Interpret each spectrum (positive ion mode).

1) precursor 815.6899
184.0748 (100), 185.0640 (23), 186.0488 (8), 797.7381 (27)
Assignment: Tentative composition C47H94N2O6P+. What was isolated is the M+2 isotope of that ion. Eluted at 1415 s.

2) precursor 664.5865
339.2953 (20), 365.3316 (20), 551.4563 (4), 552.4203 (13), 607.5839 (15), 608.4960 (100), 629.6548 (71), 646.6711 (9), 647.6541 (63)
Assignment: Tentative composition C41H78NO5+. A better scan would help confirm this. Much of the strong signal is not assigned to this ion. Eluted at 1420 s.

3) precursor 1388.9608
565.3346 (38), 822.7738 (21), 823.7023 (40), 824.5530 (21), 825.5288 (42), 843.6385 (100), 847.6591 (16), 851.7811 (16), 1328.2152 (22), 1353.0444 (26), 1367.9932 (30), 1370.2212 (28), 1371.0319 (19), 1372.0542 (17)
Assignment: Tentative composition C75H140NO17P2+. This ion alone may not settle the call. Much of the strong signal is not assigned to this ion. Eluted at 1445 s.

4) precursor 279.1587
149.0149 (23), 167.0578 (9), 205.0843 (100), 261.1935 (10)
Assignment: Composition C16H23O4+; not identified further. A better scan would help confirm this. Eluted at 1398 s.

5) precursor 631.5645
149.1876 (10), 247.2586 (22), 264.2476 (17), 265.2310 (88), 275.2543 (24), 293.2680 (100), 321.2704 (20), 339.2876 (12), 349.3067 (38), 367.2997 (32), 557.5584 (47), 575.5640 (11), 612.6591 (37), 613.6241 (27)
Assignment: Tentative composition C41H75O4+. A better scan would help confirm this. Eluted at 1464 s.

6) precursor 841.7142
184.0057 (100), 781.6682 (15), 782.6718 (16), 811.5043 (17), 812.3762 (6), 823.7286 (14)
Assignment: Tentative composition C49H98N2O6P+. A better scan would help confirm this. Eluted at 1433 s.

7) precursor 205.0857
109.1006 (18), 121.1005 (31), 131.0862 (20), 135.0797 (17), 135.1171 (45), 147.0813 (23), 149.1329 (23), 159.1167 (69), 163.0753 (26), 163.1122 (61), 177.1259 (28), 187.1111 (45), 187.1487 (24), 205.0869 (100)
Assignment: Composition C12H13O3+; not identified further. A better scan would help confirm this. Eluted at 1443 s.

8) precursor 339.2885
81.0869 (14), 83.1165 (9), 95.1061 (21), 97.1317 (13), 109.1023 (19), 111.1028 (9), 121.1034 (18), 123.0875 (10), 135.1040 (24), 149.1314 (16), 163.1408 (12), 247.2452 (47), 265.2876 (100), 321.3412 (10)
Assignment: Composition C21H39O3+; not identified further. A better scan would help confirm this. Much of the strong signal is not assigned to this ion. Eluted at 1404 s.

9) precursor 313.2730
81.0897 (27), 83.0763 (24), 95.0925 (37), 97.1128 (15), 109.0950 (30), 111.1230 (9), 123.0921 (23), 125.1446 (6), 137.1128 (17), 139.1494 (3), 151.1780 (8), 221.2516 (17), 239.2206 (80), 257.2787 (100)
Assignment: Composition C19H37O3+; not identified further. A better scan would help confirm this. Much of the strong signal is not assigned to this ion. Eluted at 1402 s.

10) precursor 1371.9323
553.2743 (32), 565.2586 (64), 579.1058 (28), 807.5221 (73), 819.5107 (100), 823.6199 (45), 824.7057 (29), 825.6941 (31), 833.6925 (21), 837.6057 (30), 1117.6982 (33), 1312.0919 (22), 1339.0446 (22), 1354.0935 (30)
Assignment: Tentative composition C75H137O17P2+. This ion alone may not settle the call. Much of the strong signal is not assigned to this ion. Eluted at 1452 s.

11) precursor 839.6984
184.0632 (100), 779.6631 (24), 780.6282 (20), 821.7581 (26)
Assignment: C49H96N2O6P+; most likely C49H95N2O6P as [M+H]+. No structure assigned. Likely class: Sphingolipids. A better scan would help confirm this. Eluted at 1408 s.
Peak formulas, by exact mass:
- m/z 780.6282 C46H87NO6P+ (C3H9N lost)
- m/z 184.0632 C11H8N2O+•

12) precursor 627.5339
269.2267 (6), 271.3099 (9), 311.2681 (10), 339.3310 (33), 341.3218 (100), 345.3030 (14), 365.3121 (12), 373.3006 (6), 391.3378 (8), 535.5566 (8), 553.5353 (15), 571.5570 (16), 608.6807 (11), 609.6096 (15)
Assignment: Tentative composition C41H71O4+. Eluted at 1384 s.
Peak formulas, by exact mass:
- m/z 553.5353 C39H69O+ (C2H2O3 lost)
- m/z 341.3218 C25H41+
- m/z 269.2267 C20H29+

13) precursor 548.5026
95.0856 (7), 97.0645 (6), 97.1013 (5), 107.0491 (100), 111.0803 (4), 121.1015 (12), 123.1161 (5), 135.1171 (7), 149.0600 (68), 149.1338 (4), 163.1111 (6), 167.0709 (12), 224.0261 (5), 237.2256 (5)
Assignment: Tentatively Irganox 1076, CCCCCCCCCCCCCCCCCCOC(=O)CCc1cc(C(C)(C)C)c(O)c(C(C)(C)C)c1 or a related isomer (C35H62O3, [M+NH4]+). Likely class: Fatty Acyls. Eluted at 1412 s.
Peak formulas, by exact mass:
- m/z 167.0709 C9H11O3+
- m/z 163.1111 C11H15O+
- m/z 149.0600 C9H9O2+
- m/z 135.1171 C10H15+
- m/z 123.1161 C9H15+
- m/z 121.1015 C9H13+
- m/z 111.0803 C7H11O+
- m/z 107.0491 C7H7O+
- m/z 97.1013 C7H13+
- m/z 97.0645 C6H9O+
- m/z 95.0856 C7H11+
Structure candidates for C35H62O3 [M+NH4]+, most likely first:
- 53% Irganox 1076, CCCCCCCCCCCCCCCCCCOC(=O)CCc1cc(C(C)(C)C)c(O)c(C(C)(C)C)c1
- 5% CCCCCCCCCCCC(CCCCCC)OC(=O)CCc1cc(C(C)(C)C)c(O)c(C(C)(C)C)c1
- 4% CCCCCCCCCCCCCCC(CCC)OC(=O)CCc1cc(C(C)(C)C)c(O)c(C(C)(C)C)c1
- 3% octadecyl 3-(2,5-ditert-butyl-4-hydroxyphenyl)propanoate, CCCCCCCCCCCCCCCCCCOC(=O)CCc1cc(C(C)(C)C)c(O)cc1C(C)(C)C
- 3% octadecyl 3-(2,6-ditert-butyl-4-hydroxyphenyl)propanoate, CCCCCCCCCCCCCCCCCCOC(=O)CCc1c(C(C)(C)C)cc(O)cc1C(C)(C)C
- 32% something else

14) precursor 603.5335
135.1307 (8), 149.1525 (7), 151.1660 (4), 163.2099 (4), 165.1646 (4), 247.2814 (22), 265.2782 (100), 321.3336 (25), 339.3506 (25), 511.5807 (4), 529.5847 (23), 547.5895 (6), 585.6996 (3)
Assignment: Tentative composition C39H71O4+. A better scan would help confirm this. Much of the strong signal is not assigned to this ion. Eluted at 1406 s.

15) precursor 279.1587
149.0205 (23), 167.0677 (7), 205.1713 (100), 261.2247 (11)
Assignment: Tentative composition C16H23O4+. Much of the strong signal is not assigned to this ion. Eluted at 1448 s.

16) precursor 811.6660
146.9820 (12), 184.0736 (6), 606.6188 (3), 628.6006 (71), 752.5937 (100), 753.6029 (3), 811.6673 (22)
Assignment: Likely the lipid SM 40:0;O2 (C45H93N2O6P, [M+Na]+). Eluted at 1429 s.
Peak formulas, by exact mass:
- m/z 811.6673 C45H93N2NaO6P+ precursor
- m/z 752.5937 C42H84NNaO6P+ (C3H9N lost)
- m/z 146.9820 C2H5NaO4P+

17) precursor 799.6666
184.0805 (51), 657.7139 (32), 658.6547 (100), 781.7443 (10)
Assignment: Likely the lipid PE-Cer 44:2;O2 (C46H91N2O6P, [M+H]+). Eluted at 1386 s.

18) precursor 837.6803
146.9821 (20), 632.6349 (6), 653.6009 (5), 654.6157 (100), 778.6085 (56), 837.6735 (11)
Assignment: Likely the lipid SM 42:1;O2 (C47H95N2O6P, [M+Na]+). Eluted at 1432 s.
Peak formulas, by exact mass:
- m/z 837.6735 C47H95N2NaO6P+ precursor
- m/z 778.6085 C44H86NNaO6P+ (C3H9N lost)
- m/z 654.6157 C42H81NNaO2+ (C5H14NO4P lost)
- m/z 632.6349 C42H82NO2+
- m/z 146.9821 C2H5NaO4P+

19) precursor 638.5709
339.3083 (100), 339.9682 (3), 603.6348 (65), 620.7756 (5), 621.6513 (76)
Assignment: Tentative composition C39H76NO5+. Much of the strong signal is not assigned to this ion. Eluted at 1407 s.

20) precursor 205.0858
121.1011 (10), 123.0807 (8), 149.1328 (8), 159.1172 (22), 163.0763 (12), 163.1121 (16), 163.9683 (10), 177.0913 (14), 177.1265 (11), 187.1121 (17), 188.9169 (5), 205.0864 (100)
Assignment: Composition C12H13O3+; not identified further. A better scan would help confirm this. Eluted at 1384 s.

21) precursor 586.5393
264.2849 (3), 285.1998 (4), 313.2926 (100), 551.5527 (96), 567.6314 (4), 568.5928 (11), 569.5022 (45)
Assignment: Composition C35H72NO5+; not identified further. A better scan would help confirm this. Much of the strong signal is not assigned to this ion. Eluted at 1403 s.

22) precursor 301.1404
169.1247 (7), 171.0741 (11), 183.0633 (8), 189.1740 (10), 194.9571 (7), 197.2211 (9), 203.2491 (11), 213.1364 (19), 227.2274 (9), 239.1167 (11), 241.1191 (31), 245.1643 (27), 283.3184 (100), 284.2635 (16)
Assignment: Tentative composition C16H22NaO4+. Eluted at 1452 s.

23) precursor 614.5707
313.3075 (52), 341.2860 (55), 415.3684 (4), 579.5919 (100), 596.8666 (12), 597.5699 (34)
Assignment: Tentative composition C37H76NO5+. A better scan would help confirm this. Eluted at 1462 s.

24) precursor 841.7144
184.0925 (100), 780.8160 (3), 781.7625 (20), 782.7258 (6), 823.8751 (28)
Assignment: Tentative composition C49H98N2O6P+. A better scan would help confirm this. Much of the strong signal is not assigned to this ion. Eluted at 1466 s.

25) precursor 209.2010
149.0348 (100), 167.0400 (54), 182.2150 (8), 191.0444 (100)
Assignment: Composition C13H25N2+; not identified further. A better scan would help confirm this. Much of the strong signal is not assigned to this ion. Eluted at 1449 s.

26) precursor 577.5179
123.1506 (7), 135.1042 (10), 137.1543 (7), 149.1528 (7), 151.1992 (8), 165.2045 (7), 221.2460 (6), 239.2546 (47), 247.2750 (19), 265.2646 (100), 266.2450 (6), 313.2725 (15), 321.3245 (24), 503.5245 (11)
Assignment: Composition C37H69O4+; not identified further. A better scan would help confirm this. Much of the strong signal is not assigned to this ion. Eluted at 1400 s.

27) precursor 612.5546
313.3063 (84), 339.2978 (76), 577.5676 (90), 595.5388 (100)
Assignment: Tentative composition C37H74NO5+. A better scan would help confirm this. Much of the strong signal is not assigned to this ion. Eluted at 1402 s.

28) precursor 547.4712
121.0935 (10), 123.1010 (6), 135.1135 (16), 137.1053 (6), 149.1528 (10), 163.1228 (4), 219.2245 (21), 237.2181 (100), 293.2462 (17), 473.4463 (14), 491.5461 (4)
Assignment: Tentative composition C35H63O4+. Eluted at 1437 s.

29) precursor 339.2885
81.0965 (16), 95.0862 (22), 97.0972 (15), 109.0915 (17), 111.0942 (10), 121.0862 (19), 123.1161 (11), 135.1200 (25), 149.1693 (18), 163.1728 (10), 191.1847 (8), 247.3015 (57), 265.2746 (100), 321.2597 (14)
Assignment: Composition C21H39O3+; not identified further. A better scan would help confirm this. Eluted at 1464 s.

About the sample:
Organism or sample type: Homo sapiens
Acquired on: LTQ Orbitrap Velos
Material: hepatocarcinoma cell line cells
Time: 48 h
Extract: chloroform/methanol lipid phase (MPLEx)
Treatment: Ebola virus infection
Method: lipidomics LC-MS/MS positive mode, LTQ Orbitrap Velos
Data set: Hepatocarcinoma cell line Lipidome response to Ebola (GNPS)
